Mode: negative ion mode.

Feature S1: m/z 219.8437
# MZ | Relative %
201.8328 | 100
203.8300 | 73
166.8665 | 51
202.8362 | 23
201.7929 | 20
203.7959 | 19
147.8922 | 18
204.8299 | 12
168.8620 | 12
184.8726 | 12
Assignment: Likely inorganic or metal-containing ion. Retention 1.9 min. CE 15.

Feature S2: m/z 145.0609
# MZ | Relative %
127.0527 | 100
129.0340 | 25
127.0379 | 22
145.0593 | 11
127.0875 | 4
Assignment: Ion C5H9N2O3-, likely [M-H]- of C5H10N2O3; structure open. Retention 1.2 min. CE 9.

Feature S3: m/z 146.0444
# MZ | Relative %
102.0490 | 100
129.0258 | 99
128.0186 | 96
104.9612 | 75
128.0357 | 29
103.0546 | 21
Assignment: Ion formula C5H8NO4-; adduct and structure open. A better scan would help confirm this. Much of the strong signal is not assigned to this ion. Retention 1.9 min. CE 9.

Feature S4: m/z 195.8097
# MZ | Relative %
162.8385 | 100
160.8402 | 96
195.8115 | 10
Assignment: Likely inorganic or metal-containing ion. Retention 4.8 min. CE 13.2.

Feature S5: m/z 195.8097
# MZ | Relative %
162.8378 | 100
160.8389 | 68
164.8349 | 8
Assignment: Likely inorganic or metal-containing ion. Retention 0.5 min. CE 13.2.

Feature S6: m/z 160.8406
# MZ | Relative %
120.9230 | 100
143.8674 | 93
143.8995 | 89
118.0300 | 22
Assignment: Likely inorganic or metal-containing ion. A better scan would help confirm this. Retention 3.7 min. CE 10.4.

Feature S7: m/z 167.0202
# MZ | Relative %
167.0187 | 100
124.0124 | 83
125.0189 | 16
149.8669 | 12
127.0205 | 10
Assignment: Ion formula C5H3N4O3-; adduct and structure open. A better scan would help confirm this. Much of the strong signal is not assigned to this ion. Retention 1.6 min. CE 10.9.

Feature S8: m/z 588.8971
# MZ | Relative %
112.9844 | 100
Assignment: Likely inorganic or metal-containing ion. Retention 0.9 min. CE 45.

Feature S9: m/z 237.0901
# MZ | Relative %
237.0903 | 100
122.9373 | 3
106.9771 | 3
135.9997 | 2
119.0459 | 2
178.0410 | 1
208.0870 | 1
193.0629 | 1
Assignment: Ion formula probably C8H17N2O4S-. A better scan would help confirm this. Retention 1.3 min. CE 16.5.

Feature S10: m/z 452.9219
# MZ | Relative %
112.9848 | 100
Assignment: Likely salt cluster ion: C7H3O10F6Na4-. Retention 0.9 min. CE 34.

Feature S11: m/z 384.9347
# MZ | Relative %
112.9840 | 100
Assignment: Likely salt cluster ion: C6O6F9Na2-. A better scan would help confirm this. Retention 0.9 min. CE 28.

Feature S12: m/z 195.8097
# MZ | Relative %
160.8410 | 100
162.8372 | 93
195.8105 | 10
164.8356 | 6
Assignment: Likely inorganic or metal-containing ion. Retention 4.0 min. CE 13.2.

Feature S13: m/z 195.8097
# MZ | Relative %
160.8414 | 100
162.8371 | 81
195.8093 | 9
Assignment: Likely inorganic or metal-containing ion. Retention 0.1 min. CE 13.2.

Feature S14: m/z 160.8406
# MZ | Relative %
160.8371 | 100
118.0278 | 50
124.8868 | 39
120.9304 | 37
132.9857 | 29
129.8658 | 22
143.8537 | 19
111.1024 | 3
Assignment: Likely inorganic or metal-containing ion. Retention 4.1 min. CE 10.4.

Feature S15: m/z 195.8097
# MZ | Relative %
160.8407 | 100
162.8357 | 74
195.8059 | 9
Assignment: Likely inorganic or metal-containing ion. Retention 2.3 min. CE 13.2.

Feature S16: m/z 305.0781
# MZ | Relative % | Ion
237.0907 | 100 | C8H17N2O4S- (CHNaO2 lost)
238.0921 | 13 | 
239.0792 | 6 | 
Assignment: Ion formula probably C9H18N2NaO6S-. Another ion of the same compound would help confirm this. Retention 1.2 min. CE 22.

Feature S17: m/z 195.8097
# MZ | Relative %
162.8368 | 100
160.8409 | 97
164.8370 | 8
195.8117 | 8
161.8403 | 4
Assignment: Likely inorganic or metal-containing ion. Retention 2.2 min. CE 13.2.

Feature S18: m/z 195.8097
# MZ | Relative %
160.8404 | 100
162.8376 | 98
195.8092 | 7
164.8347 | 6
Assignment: Likely inorganic or metal-containing ion. Retention 2.9 min. CE 13.2.

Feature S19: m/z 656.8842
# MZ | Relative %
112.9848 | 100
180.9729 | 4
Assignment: Likely inorganic or metal-containing ion. Retention 1.0 min. CE 50.

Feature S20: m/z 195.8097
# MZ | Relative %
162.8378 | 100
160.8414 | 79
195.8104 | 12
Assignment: Likely inorganic or metal-containing ion. Retention 3.3 min. CE 13.2.

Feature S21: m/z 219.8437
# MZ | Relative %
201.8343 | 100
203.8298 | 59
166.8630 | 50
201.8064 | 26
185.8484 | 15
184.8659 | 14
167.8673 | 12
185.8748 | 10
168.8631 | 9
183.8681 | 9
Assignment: Likely inorganic or metal-containing ion. A better scan would help confirm this. Retention 2.8 min. CE 15.

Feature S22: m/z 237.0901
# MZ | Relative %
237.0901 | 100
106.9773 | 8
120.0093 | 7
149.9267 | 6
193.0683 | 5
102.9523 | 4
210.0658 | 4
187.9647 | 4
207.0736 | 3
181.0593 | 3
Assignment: Ion formula probably C8H17N2O4S-. A better scan would help confirm this. Retention 1.5 min. CE 16.5.

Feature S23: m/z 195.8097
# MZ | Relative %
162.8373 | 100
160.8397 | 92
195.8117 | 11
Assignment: Likely inorganic or metal-containing ion. Retention 3.8 min. CE 13.2.

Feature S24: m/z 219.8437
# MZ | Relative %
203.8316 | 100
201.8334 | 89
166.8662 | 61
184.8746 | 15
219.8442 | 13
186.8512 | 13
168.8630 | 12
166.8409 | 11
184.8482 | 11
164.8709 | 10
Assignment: Likely inorganic or metal-containing ion. Retention 2.4 min. CE 15.

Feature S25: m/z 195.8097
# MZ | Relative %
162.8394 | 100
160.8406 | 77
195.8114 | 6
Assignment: Likely inorganic or metal-containing ion. Retention 2.5 min. CE 13.2.

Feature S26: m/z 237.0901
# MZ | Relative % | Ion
237.0907 | 100 | C8H17N2O4S- (precursor)
106.9801 | 3 | C2H3O3S- (C6H14N2O lost)
193.0639 | 2 | C6H13N2O3S- (C2H4O lost)
207.0829 | 2 | 
193.0435 | 1 | 
152.0104 | 1 | 
136.0076 | 1 | 
235.0741 | 1 | 
119.0170 | 1 | C4H7O2S- (C4H10N2O2 lost)
Assignment: Ion formula probably C8H17N2O4S-. Retention 0.9 min. CE 16.5.
Structure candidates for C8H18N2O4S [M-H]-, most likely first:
- 4-(2-Hydroxyethyl)-1-piperazineethanesulfonic acid, O=S(=O)(O)CCN1CCN(CCO)CC1: 0.45
- something else: 0.55

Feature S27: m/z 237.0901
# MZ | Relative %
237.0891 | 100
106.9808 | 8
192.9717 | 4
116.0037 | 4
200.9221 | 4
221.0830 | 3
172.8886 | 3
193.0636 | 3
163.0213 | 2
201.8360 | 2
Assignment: Tentatively 4-(2-Hydroxyethyl)-1-piperazineethanesulfonic acid, O=S(=O)(O)CCN1CCN(CCO)CC1 (C8H18N2O4S, [M-H]-). Retention 2.2 min. CE 16.5.

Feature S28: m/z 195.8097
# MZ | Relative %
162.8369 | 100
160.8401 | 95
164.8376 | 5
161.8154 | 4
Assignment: Likely inorganic or metal-containing ion. Retention 4.4 min. CE 13.2.

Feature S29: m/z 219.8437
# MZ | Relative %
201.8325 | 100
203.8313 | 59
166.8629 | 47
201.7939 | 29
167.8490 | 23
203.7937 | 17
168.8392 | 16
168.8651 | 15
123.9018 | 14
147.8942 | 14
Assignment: Likely inorganic or metal-containing ion. A better scan would help confirm this. Retention 2.6 min. CE 15.

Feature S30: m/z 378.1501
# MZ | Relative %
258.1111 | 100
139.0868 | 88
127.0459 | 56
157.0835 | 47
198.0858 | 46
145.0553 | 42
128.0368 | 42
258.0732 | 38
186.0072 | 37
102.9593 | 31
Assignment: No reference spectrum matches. Formula: undetermined. Retention 2.2 min. CE 28.

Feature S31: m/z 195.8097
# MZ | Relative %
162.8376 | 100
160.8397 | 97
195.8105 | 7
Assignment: Likely inorganic or metal-containing ion. Retention 3.6 min. CE 13.2.

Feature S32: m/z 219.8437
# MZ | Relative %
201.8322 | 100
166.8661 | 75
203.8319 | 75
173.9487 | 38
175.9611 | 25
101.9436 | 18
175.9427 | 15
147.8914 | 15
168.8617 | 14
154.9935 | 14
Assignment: Likely inorganic or metal-containing ion. A better scan would help confirm this. Retention 1.7 min. CE 15.

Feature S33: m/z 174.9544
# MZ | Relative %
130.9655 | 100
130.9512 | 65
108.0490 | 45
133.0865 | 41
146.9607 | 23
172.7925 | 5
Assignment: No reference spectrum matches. Formula: undetermined. Losses from the precursor: CO to 146.9607, CO2 to 130.9655. Retention 0.9 min. CE 12.

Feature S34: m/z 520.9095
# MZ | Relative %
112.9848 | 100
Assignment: Likely inorganic or metal-containing ion. Retention 0.9 min. CE 39.

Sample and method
Source: Homo sapiens
MS platform: Agilent 6550 QTOF
Method: HILIC negative mode
Material: follicular fluid
Sample: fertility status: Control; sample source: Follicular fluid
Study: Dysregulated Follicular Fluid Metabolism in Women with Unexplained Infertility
